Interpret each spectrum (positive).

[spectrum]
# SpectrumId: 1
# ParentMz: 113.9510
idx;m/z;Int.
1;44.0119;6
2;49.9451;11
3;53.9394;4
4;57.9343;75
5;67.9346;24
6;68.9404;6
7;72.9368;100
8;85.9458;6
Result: Reads as inorganic or metal-containing ion. Elutes at 16.6 min.

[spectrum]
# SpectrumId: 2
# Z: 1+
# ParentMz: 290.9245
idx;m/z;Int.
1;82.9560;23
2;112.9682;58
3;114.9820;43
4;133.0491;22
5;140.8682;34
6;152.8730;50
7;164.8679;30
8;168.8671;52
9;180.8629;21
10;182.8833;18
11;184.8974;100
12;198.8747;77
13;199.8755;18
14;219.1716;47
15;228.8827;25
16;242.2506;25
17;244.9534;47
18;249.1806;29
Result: Unknown. Elutes at 16.9 min.

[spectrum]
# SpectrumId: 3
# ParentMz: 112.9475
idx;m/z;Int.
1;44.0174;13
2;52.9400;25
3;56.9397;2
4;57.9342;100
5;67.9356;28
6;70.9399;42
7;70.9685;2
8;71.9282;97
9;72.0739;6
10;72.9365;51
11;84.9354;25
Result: Reads as inorganic or metal-containing ion. A better scan would help confirm this. Elutes at 16.9 min.

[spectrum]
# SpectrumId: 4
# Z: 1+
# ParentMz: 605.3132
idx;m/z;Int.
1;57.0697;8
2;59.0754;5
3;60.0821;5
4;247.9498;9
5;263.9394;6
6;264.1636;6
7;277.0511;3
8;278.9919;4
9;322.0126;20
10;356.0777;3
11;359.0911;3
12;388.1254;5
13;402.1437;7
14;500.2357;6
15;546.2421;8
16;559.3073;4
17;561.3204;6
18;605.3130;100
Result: Precursor loses CO2 to 561.3204, CH2O2 to 559.3073. Low-mass fragments fit 57.0697 C4H9+. Elutes at 15.1 min.

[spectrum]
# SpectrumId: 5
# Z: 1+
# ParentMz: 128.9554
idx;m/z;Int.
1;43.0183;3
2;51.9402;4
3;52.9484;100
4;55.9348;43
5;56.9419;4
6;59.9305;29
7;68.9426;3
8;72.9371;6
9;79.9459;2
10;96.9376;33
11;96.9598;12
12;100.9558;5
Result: Reads as inorganic or metal-containing ion. Elutes at 14.9 min.

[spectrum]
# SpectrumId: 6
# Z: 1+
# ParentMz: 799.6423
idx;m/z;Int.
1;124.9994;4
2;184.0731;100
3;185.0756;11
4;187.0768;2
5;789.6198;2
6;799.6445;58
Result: [M+H]+ of PC O-38:3, C46H88NO7P. What was isolated is the M+1 isotope of that ion. Elutes at 15.4 min.

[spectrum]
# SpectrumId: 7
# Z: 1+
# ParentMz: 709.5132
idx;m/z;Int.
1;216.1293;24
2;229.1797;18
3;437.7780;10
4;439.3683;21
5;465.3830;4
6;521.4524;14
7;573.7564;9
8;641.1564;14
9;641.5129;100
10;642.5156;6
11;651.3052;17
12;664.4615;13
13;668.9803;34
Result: Tentatively the lipid PS O-30:1 (C36H70NO9P, [M+NH4]+). Elutes at 15.2 min.
Annotated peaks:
229.1797: C13H25O3+

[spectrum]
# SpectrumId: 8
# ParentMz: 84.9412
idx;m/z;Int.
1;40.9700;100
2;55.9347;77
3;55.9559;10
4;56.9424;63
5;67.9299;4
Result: Reads as inorganic or metal-containing ion. Elutes at 15.7 min.

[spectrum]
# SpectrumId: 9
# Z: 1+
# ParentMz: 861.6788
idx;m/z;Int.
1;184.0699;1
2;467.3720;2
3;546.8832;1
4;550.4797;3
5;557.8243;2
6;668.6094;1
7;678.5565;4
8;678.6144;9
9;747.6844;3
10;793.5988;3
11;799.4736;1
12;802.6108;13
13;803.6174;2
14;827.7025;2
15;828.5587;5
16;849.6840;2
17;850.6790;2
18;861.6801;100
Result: Tentatively the lipid SM 44:3;O2 (C49H95N2O6P, [M+Na]+). This ion alone may not settle the call. Elutes at 16.6 min.
Annotated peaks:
861.6801: C49H95N2NaO6P+ precursor
803.6174: C46H87NNaO6P+•
802.6108: C46H86NNaO6P+ (C3H9N lost)

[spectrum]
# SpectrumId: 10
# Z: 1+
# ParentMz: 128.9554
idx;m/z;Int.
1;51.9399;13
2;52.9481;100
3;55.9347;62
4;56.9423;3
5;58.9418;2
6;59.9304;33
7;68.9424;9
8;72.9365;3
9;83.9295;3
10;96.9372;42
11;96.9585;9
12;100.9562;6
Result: Reads as inorganic or metal-containing ion. Elutes at 15.7 min.

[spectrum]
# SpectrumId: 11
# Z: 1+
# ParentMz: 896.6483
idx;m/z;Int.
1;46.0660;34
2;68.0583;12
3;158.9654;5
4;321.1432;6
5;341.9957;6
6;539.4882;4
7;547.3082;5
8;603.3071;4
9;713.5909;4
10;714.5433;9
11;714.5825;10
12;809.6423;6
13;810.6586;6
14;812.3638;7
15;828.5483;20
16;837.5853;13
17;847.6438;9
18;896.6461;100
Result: Best ion formula, uncertain: C52H92NNaO7P+. This ion alone may not settle the call. Elutes at 16.3 min.

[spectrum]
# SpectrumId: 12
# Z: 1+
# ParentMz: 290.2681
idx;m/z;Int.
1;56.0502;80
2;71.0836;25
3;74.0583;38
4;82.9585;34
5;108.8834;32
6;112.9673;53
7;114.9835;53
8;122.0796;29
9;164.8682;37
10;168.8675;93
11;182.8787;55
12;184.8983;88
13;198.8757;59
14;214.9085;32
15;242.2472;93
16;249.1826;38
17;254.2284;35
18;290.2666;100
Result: Low-mass fragments fit 56.0502 C3H6N+. Elutes at 16.8 min.

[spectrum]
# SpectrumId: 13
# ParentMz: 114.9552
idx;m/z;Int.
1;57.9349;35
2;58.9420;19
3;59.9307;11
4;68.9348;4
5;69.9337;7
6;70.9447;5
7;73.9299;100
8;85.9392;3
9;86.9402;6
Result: Reads as inorganic or metal-containing ion. Elutes at 15.4 min.

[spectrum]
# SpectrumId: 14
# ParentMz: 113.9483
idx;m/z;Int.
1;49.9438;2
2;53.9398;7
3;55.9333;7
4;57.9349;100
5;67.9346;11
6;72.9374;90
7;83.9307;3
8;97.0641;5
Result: Reads as inorganic or metal-containing ion. Elutes at 15.6 min.

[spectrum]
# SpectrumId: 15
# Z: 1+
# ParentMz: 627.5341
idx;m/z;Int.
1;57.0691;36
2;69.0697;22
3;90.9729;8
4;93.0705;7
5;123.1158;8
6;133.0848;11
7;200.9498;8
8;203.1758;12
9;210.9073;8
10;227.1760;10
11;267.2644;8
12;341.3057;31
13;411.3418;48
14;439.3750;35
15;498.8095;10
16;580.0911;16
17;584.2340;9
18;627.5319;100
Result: Best ion formula, uncertain: C41H71O4+. A better scan would help confirm this. Elutes at 16.5 min.

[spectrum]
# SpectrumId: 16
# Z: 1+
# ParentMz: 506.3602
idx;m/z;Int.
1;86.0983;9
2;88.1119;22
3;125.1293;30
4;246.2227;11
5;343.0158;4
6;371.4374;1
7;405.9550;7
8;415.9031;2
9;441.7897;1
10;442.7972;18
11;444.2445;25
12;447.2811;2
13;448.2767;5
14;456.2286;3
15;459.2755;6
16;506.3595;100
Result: Best ion formula, uncertain: C26H53NO6P+. Elutes at 15.3 min.

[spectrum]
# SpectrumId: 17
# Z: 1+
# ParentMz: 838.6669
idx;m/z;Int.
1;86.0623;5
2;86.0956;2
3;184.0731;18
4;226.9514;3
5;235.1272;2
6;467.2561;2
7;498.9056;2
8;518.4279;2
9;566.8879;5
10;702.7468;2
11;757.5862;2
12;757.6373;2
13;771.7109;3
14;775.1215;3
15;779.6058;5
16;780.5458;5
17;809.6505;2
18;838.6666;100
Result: Best ion formula, uncertain: C49H93NO7P+. Elutes at 17.0 min.

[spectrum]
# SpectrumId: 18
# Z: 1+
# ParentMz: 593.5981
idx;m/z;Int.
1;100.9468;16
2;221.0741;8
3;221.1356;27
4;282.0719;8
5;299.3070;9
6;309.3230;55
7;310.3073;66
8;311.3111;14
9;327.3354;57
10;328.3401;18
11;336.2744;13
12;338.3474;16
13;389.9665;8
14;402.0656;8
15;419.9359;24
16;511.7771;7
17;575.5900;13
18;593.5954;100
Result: Composition C38H77N2O2+; not identified further. Elutes at 16.4 min.

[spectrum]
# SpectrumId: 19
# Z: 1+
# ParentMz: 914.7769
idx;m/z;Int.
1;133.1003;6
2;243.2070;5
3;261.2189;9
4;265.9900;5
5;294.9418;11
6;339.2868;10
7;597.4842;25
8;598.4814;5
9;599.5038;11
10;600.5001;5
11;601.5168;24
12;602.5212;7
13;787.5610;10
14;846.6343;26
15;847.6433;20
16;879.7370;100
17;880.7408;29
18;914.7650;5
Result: Best ion formula, uncertain: C57H104NO7+. Elutes at 15.9 min.
Annotated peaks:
879.7370: C57H99O6+ (H2O + NH3 lost)
601.5168: C39H69O4+
600.5001: C38H66NO4+
599.5038: C39H67O4+
598.4814: C38H64NO4+
597.4842: C39H65O4+
339.2868: C21H39O3+
133.1003: C10H13+

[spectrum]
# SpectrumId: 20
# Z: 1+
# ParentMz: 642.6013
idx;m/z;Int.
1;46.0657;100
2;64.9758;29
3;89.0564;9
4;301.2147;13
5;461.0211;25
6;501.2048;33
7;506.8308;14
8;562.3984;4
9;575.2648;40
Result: Best ion formula, uncertain: C39H80NO5+. Elutes at 16.8 min.

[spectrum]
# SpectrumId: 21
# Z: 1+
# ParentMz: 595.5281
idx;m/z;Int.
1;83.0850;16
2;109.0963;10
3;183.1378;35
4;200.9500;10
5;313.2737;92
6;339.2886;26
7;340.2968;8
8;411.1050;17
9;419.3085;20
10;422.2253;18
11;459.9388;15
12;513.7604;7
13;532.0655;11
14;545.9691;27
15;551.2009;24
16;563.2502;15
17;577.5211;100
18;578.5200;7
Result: Best ion formula, uncertain: C37H71O5+. Elutes at 15.7 min.
Annotated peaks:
577.5211: C37H69O4+ (H2O lost)
339.2886: C21H39O3+
313.2737: C19H37O3+
183.1378: C11H19O2+
83.0850: C6H11+

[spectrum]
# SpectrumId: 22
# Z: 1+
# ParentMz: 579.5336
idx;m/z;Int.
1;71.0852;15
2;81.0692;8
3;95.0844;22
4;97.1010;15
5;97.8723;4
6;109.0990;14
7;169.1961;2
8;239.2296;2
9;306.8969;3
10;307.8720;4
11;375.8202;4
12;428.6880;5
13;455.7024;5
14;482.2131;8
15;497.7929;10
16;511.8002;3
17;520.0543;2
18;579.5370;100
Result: Best ion formula, uncertain: C37H71O4+. Elutes at 16.8 min.
Annotated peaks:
579.5370: C37H71O4+ precursor
169.1961: C12H25+
97.1010: C7H13+
95.0844: C7H11+
81.0692: C6H9+
71.0852: C5H11+

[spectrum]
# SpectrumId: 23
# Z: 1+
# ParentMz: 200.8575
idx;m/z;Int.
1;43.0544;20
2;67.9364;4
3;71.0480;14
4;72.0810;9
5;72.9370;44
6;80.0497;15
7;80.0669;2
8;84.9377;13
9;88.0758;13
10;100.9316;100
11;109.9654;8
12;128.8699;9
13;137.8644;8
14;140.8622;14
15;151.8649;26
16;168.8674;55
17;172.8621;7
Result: Reads as inorganic or metal-containing ion. A better scan would help confirm this. Elutes at 15.6 min.

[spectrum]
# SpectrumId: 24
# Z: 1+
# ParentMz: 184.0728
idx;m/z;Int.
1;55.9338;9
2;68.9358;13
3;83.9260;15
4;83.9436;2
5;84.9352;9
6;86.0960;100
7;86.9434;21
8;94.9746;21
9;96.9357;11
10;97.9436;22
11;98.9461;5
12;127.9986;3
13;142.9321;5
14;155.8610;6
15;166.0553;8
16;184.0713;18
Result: Precursor loses H3PO4 to 86.0960. Low-mass fragments fit 86.0960 C5H12N+. Elutes at 16.3 min.

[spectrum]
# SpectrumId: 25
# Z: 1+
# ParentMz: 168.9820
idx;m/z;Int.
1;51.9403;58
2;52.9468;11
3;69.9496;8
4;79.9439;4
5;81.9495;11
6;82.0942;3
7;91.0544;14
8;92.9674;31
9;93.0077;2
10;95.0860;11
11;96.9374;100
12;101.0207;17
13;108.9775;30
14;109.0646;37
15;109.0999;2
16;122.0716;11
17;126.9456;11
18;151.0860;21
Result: No confident match or formula. Elutes at 16.5 min.

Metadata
Sample origin: Homo sapiens
Instrument: 6545 Q-TOF LC/MS
Run details: dose: 5 uL injection; method: reversed-phase LC
Project: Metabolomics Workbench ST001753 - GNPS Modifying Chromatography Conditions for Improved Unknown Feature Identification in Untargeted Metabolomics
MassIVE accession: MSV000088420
